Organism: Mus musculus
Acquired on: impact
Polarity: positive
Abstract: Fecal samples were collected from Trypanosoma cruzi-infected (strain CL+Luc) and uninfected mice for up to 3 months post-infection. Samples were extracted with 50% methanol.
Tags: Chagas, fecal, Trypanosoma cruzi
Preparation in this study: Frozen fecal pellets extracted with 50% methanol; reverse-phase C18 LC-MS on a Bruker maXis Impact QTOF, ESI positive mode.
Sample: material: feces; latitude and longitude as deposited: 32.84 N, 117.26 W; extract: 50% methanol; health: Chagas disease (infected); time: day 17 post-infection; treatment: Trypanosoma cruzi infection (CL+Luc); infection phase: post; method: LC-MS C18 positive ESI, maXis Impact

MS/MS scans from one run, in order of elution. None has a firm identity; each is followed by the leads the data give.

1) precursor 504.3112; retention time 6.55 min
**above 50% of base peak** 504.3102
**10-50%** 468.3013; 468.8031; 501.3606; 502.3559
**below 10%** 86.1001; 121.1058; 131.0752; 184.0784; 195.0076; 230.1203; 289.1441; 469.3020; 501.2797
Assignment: Best ion formula, uncertain: C25H47NO7P+. Possibly formed in the source.

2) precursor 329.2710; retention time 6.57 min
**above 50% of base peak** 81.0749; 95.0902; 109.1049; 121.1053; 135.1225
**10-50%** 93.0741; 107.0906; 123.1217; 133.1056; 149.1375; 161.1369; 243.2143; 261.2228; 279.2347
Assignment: The ion is C19H37O4+. Much of the strong signal is not assigned to this ion.

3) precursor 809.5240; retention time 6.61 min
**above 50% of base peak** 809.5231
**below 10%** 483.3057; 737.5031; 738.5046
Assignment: Likely formula C39H78O15 ([M+Na]+, ion C39H78NaO15+). Another ion of the same compound would help confirm this.
